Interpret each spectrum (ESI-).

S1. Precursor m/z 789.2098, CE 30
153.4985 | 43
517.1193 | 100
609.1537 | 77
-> Tentative composition C33H41O22-. This scan alone may not settle the call. Eluted at 73 s.
Fragment ions: 517.1193 C21H25O15- | 609.1537 C20H33O21-
Candidates for C33H42O22 [M-H]-, with the chance of each: OCC1OC(OC2=CC(O)=CC3OC(c4cc(O)c(O)c(O)c4)=C(OC4OC(CO)C(O)C(O)C4OC4OC(CO)C(O)C(O)C4O)C=C23)C(O)C(O)C1O, p=28% | OCC1OC(Oc2cc(O)cc3c2C=C(OC2OC(CO)C(O)C(O)C2OC2OC(CO)C(O)C(O)C2O)C(c2cc(O)c(O)c(O)c2)O3)C(O)C(O)C1O, p=14% | OCC1OC(OC2=Cc3c(O)cc(O)cc3OC2c2cc(OC3OC(CO)C(O)C(O)C3O)c(O)c(OC3OC(CO)C(O)C(O)C3O)c2)C(O)C(O)C1O, p=3% | OCC1OC(OC2=Cc3c(O)cc(OC4OC(CO)C(O)C(O)C4O)cc3OC2c2cc(O)c(O)c(OC3OC(CO)C(O)C(O)C3O)c2)C(O)C(O)C1O, p=3% | not listed, p=52%

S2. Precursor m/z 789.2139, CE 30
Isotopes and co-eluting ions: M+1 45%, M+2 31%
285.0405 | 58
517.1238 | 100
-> Likely formula C33H42O22 ([M-H]-, ion C33H41O22-). This scan alone may not settle the call. Eluted at 83 s.
Fragment ions: 285.0405 C15H9O6- | 517.1238 C14H29O20-

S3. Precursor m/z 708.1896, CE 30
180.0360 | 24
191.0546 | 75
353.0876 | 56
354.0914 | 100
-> Ion formula C32H35O18-; adduct and structure open. What was isolated is the M+1 isotope of that ion. Eluted at 84 s.

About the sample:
Sample origin: Ipomoea batatas
Acquired on: Shimadzu LCMS-9030
Sample metadata: material: leaves; method: reversed-phase C18, negative mode, Shimadzu LCMS-9030 qTOF; strain: Bellevue; extract: 80% methanol; sample source: leaves Biological Replication
Study: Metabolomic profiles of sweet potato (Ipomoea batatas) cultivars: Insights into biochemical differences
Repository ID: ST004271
